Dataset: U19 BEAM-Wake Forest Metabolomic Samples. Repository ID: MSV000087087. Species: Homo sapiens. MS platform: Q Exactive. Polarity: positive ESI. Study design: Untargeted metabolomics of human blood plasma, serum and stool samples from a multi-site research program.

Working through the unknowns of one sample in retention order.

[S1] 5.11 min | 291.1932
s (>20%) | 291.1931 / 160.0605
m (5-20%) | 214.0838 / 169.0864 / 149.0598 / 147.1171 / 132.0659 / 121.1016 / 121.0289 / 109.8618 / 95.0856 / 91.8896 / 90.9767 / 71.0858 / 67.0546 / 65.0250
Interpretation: The ion is C16H28NaO3+. Another ion of the same compound would help confirm this.

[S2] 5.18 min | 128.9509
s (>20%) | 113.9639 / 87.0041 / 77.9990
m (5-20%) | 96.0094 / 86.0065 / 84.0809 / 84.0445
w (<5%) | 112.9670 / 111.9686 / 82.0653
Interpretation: Unknown.

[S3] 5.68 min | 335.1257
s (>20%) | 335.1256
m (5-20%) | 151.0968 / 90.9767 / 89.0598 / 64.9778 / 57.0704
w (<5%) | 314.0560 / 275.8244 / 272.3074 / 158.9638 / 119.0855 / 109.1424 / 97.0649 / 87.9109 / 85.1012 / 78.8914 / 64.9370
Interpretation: The ion is C19H20NaO4+. Another ion of the same compound would help confirm this.

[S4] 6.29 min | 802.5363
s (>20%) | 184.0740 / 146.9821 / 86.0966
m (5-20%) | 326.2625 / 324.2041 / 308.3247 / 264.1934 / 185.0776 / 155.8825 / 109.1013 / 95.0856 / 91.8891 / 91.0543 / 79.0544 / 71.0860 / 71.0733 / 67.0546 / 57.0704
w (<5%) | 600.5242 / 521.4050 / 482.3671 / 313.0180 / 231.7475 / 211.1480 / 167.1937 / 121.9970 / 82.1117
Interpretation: Ion C44H78NNaO8P+, likely [M+Na]+ of C44H78NO8P; structure open. Class: Glycerophospholipids.
Assigned peaks: m/z 264.1934 C14H27NNaO2+ | m/z 211.1480 C16H19+ | m/z 146.9821 C2H5NaO4P+ | m/z 109.1013 C8H13+ | m/z 95.0856 C7H11+ | m/z 91.0543 C7H7+ | m/z 86.0966 C5H12N+ | m/z 79.0544 C6H7+ | m/z 71.0860 C5H11+ | m/z 67.0546 C5H7+ | m/z 57.0704 C4H9+

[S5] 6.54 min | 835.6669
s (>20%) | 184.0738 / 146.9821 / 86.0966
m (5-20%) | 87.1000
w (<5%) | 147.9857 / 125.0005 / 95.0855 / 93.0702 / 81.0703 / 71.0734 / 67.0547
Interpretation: Ion formula probably C47H93N2NaO6P+.
Assigned peaks: m/z 146.9821 C2H5NaO4P+ | m/z 86.0966 C5H12N+

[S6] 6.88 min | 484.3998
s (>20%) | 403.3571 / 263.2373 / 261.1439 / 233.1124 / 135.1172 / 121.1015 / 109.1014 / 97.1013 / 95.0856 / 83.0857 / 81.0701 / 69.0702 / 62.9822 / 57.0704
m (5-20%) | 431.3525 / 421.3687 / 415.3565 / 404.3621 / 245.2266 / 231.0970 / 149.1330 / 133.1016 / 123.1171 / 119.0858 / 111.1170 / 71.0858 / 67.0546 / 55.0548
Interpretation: By mass alone: 149.1330 C11H17+, 135.1172 C10H15+, 133.1016 C10H13+, 123.1171 C9H15+, 121.1015 C9H13+, 119.0858 C9H11+, 111.1170 C8H15+, 109.1014 C8H13+, 97.1013 C7H13+, 95.0856 C7H11+, 83.0857 C6H11+, 81.0701 C6H9+, 71.0858 C5H11+, 69.0702 C5H9+, 67.0546 C5H7+, 57.0704 C4H9+, 55.0548 C4H7+.

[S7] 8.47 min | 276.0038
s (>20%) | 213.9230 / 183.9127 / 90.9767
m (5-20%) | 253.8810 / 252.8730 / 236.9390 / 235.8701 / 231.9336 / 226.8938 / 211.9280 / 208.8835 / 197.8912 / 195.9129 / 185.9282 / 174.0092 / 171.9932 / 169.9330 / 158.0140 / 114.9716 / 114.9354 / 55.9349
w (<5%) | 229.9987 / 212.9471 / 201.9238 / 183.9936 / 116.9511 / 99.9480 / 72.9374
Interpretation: Reads as inorganic or metal-containing ion.
